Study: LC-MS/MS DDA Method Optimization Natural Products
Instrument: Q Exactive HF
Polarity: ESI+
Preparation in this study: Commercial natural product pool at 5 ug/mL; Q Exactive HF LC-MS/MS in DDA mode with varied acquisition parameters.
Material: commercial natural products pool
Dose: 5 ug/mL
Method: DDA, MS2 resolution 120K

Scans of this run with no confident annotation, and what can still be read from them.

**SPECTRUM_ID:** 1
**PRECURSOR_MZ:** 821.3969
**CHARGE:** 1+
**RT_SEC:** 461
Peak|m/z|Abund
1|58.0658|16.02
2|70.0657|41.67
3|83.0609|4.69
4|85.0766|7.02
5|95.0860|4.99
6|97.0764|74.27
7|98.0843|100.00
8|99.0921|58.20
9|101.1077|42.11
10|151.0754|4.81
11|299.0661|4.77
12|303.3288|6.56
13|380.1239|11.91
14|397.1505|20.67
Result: [M+H]+ of C43H56N4O12; best candidate, uncertain: COC1C=COC2(C)Oc3c(C)c(O)c4c(c3C2=O)C(=O)C(C=NN2CCN(C)CC2)=C(NC(=O)C(C)=CC=CC(C)C(O)C(C)C(O)C(C)C(OC(C)=O)C1C)C4=O. Likely class: Naphthofurans. (p = 0.65).
Structure candidates for C43H56N4O12 [M+H]+, most likely first: COC1C=COC2(C)Oc3c(C)c(O)c4c(c3C2=O)C(=O)C(C=NN2CCN(C)CC2)=C(NC(=O)C(C)=CC=CC(C)C(O)C(C)C(O)C(C)C(OC(C)=O)C1C)C4=O 0.65 | other 0.35
Annotated peaks: 58.0658: C3H8N+ | 70.0657: C4H8N+ | 83.0609: C4H7N2+ | 85.0766: C4H9N2+ | 95.0860: C7H11+ | 97.0764: C5H9N2+ | 99.0921: C5H11N2+ | 101.1077: C5H13N2+ | 151.0754: C9H11O2+ | 299.0661: C15H11N2O5+ | 380.1239: C20H18N3O5+

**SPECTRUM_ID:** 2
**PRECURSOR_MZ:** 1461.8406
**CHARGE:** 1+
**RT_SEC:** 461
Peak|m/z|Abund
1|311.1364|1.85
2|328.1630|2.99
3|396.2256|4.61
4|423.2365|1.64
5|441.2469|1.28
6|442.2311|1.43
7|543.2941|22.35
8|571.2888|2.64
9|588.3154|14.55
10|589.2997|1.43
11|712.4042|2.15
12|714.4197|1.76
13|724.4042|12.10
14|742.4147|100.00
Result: Best ion formula, uncertain: C80H114N10NaO14+. Some main peaks are unassigned, so the spectrum may be mixed.

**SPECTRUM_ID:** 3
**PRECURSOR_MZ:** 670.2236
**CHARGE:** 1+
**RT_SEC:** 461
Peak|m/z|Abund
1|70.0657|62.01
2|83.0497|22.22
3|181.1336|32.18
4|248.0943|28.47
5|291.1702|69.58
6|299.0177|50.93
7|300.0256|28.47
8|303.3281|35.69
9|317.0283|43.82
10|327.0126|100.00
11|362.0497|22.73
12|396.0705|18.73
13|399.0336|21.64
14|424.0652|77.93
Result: Tentatively CC(C)CC1C(=O)N2CCCC2C2(O)OC(NC(=O)C3(O)C=C4c5cccc6[nH]c(Br)c(c56)CC4N(C)C3)(C(C)C)C(=O)N12 or a related isomer (C32H40BrN5O6, [M+H]+). Likely class: Ergoline and derivatives. (p = 0.52).
Structure candidates for C32H40BrN5O6 [M+H]+, most likely first: CC(C)CC1C(=O)N2CCCC2C2(O)OC(NC(=O)C3(O)C=C4c5cccc6[nH]c(Br)c(c56)CC4N(C)C3)(C(C)C)C(=O)N12 0.26 | CCC(C)C1C(=O)N2CCCC2C2(O)OC(NC(=O)C3(O)C=C4c5cccc6[nH]c(Br)c(c56)CC4N(C)C3)(C(C)C)C(=O)N12 (in silico) 0.06 | other 0.68
Annotated peaks: 70.0657: C4H8N+ | 83.0497: C5H7O+ | 181.1336: C10H17N2O+ | 248.0943: C16H12N2O+• | 291.1702: C16H23N2O3+ | 299.0177: C15H12BrN2+ | 317.0283: C15H14BrN2O+ | 327.0126: C16H12BrN2O+ | 362.0497: C16H17BrN3O2+ | 396.0705: C20H19BrN3O+ | 399.0336: C19H16BrN2O3+ | 424.0652: C21H19BrN3O2+

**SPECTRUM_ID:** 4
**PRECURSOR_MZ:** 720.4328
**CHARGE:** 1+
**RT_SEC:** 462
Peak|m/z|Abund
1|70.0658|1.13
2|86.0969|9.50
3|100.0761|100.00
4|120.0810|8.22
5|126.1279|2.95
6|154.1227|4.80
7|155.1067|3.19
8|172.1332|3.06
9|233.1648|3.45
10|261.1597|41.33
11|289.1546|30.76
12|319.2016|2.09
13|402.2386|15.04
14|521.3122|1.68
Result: [M+H]+ of C40H57N5O7; probably Carfilzomib, CC(C)CC(NC(=O)C(CCc1ccccc1)NC(=O)CN1CCOCC1)C(=O)NC(Cc1ccccc1)C(=O)NC(CC(C)C)C(=O)C1(C)CO1 or a near isomer. Likely class: Polypeptides. (p = 0.80).
Structure candidates for C40H57N5O7 [M+H]+, most likely first: Carfilzomib, CC(C)CC(NC(=O)C(CCc1ccccc1)NC(=O)CN1CCOCC1)C(=O)NC(Cc1ccccc1)C(=O)NC(CC(C)C)C(=O)C1(C)CO1 0.80 | other 0.20
Annotated peaks: 86.0969: C5H12N+ | 100.0761: C5H10NO+ | 120.0810: C8H10N+ | 154.1227: C9H16NO+ | 261.1597: C15H21N2O2+ | 289.1546: C16H21N2O3+ | 402.2386: C22H32N3O4+

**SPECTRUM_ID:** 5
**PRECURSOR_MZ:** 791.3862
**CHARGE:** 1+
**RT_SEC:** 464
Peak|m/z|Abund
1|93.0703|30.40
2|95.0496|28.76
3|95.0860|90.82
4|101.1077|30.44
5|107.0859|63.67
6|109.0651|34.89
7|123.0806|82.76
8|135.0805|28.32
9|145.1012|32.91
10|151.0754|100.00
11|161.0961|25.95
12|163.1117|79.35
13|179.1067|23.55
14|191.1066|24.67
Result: Tentatively COC1C=COC2(C)Oc3c(C)c(O)c4c(O)c(c5c(c4c3C2=O)=NC2(CCNCC2)N=5)NC(=O)C(C)=CC=CC(C)C(O)C(C)C(O)C(C)C(OC(C)=O)C1C or a related isomer (C42H54N4O11, [M+H]+). (p = 0.52).
Annotated peaks: 93.0703: C7H9+ | 95.0496: C6H7O+ | 95.0860: C7H11+ | 101.1077: C5H13N2+ | 107.0859: C8H11+ | 109.0651: C7H9O+ | 123.0806: C8H11O+ | 135.0805: C9H11O+ | 145.1012: C11H13+ | 151.0754: C9H11O2+ | 161.0961: C11H13O+ | 163.1117: C11H15O+ | 179.1067: C11H15O2+ | 191.1066: C12H15O2+

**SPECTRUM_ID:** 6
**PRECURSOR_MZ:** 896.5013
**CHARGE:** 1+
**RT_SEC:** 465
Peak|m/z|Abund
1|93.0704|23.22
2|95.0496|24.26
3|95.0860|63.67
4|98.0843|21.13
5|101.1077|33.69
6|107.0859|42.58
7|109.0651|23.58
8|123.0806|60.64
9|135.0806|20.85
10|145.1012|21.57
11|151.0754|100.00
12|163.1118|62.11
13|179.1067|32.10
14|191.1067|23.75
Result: Small ions: 163.1118 C11H15O+, 151.0754 C9H11O2+, 145.1012 C11H13+, 135.0806 C9H11O+, 123.0806 C8H11O+, 109.0651 C7H9O+, 107.0859 C8H11+, 101.1077 C5H13N2+, 95.0860 C7H11+, 95.0496 C6H7O+, 93.0704 C7H9+.

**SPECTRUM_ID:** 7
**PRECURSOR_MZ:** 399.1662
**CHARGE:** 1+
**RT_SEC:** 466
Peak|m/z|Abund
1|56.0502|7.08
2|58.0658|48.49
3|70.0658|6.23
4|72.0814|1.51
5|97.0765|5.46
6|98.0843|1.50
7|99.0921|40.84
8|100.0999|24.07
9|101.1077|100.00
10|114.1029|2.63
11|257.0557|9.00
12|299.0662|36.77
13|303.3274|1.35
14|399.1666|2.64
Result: Small ions: 101.1077 C5H13N2+, 99.0921 C5H11N2+, 97.0765 C5H9N2+.

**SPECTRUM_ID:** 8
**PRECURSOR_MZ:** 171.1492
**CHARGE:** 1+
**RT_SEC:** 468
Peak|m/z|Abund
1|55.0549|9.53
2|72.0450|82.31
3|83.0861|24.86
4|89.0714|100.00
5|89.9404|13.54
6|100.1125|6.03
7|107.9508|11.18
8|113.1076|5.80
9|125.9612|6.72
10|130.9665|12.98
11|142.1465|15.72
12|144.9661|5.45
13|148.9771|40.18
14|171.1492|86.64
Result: Likely formula C9H18N2O ([M+H]+, ion C9H19N2O+). (p = 0.87).
Structure candidates for C9H18N2O [M+H]+, most likely first: 3-Cyclohexyl-1,1-dimethylurea, CN(C)C(=O)NC1CCCCC1 0.49 | other 0.51
Annotated peaks: 55.0549: C4H7+ (loss of C5H12N2O) | 72.0450: C3H6NO+ (loss of C6H13N) | 83.0861: C6H11+ (loss of C3H8N2O) | 89.0714: C3H9N2O+ (loss of C6H10) | 100.1125: C6H14N+ (loss of C3H5NO) | 113.1076: C6H13N2+ (loss of C3H6O) | 171.1492: C9H19N2O+ (precursor)

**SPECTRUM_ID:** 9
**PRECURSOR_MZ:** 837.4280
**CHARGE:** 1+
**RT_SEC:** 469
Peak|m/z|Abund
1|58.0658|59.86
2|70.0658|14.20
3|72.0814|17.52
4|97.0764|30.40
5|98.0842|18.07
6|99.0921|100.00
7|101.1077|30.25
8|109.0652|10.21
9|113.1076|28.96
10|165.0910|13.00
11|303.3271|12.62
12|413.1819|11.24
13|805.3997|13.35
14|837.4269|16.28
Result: Likely formula C44H60N4O12 ([M+H]+, ion C44H61N4O12+). (p = 0.74).
Structure candidates for C44H60N4O12 [M+H]+, most likely first: CCN1CCN(N=Cc2c3c(O)c4c(O)c(C)c5c(c4c2O)C(=O)C(C)(OC=CC(OC)C(C)C(OC(C)=O)C(C)C(O)C(C)C(O)C(C)C=CC=C(C)C(=O)N3)O5)CC1 0.10 | COC1C=COC2(C)Oc3c(C)c(O)c4c(O)c(c(C=NN5CC(C)NCC5C)c(O)c4c3C2=O)NC(=O)C(C)=CC=CC(C)C(O)C(C)C(O)C(C)C(OC(C)=O)C1C 0.10 | COc1c(C=NN2CCN(C)CC2)c2c(O)c3c(O)c(C)c4c(c13)C(=O)C(C)(OC=CC(OC)C(C)C(OC(C)=O)C(C)C(O)C(C)C(O)C(C)C=CC=C(C)C(=O)N2)O4 0.06 | COC1C=COC2(C)Oc3c(C)c(O)c4c(O)c(c(C=NN5CCN(C)CC5)c(O)c4c3C2=O)NCC(=O)C(C)=CC=CC(C)C(O)C(C)C(O)C(C)C(OC(C)=O)C1C 0.06 | other 0.68
Annotated peaks: 58.0658: C3H8N+ | 70.0658: C4H8N+ | 72.0814: C4H10N+ | 97.0764: C5H9N2+ | 99.0921: C5H11N2+ | 101.1077: C5H13N2+ | 109.0652: C7H9O+ | 113.1076: C6H13N2+ | 165.0910: C10H13O2+ | 837.4269: C44H61N4O12+ (precursor)

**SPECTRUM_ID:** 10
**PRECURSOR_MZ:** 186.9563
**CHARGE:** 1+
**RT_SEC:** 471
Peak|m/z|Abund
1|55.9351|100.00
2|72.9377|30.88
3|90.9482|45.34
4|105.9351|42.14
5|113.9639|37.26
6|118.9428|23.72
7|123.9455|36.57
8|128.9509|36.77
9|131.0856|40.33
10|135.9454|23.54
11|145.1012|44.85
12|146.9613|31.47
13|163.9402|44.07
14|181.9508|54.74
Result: Likely inorganic or metal-containing ion. (p = 0.80)

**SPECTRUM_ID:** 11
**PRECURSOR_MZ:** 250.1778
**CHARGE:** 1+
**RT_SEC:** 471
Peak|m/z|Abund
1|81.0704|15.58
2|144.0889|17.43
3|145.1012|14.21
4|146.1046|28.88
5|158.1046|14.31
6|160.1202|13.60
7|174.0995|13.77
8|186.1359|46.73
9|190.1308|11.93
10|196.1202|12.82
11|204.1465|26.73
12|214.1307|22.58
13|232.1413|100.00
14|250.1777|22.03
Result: Composition C13H25NNaO2+; not identified further. Another ion of the same compound would help confirm this.

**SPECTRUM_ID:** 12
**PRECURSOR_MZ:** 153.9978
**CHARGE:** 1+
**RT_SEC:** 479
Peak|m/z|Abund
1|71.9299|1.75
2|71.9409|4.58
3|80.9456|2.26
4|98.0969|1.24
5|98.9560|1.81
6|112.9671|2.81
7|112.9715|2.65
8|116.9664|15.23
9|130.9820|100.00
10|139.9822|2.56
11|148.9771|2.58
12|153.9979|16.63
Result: Likely inorganic or metal-containing ion. (p = 0.80)

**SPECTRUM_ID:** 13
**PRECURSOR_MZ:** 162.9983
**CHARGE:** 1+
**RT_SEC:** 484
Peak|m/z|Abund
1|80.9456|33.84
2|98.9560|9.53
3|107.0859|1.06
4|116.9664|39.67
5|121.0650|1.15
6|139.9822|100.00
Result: Likely inorganic or metal-containing ion. (p = 0.80)

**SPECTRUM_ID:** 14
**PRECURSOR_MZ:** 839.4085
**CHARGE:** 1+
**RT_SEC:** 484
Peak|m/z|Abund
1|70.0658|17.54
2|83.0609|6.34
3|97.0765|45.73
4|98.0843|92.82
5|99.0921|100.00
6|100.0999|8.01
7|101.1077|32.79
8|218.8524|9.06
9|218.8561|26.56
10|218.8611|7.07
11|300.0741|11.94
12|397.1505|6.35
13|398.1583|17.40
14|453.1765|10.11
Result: Tentatively COC1C=COC2(C)Oc3c(C)c(O)c4c(O)c(c(C=NN5CCN(C)CC5)c(O)c4c3C2=O)NC(=O)C(CO)=CC=CC(C)C(O)C(C)C(O)C(C)C(OC(C)=O)C1C or a related isomer (C43H58N4O13, [M+H]+). (p = 0.52).
Annotated peaks: 70.0658: C4H8N+ | 83.0609: C4H7N2+ | 97.0765: C5H9N2+ | 99.0921: C5H11N2+ | 101.1077: C5H13N2+ | 300.0741: C15H12N2O5+•

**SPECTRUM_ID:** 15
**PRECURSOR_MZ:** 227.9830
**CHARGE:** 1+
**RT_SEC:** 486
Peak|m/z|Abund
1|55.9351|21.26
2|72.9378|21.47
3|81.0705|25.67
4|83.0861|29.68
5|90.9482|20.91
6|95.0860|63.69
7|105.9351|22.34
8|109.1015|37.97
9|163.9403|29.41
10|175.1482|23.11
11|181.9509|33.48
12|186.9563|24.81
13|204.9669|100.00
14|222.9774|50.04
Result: Likely iron adduct ion: FeC6H8N2O4+. (p = 0.78)
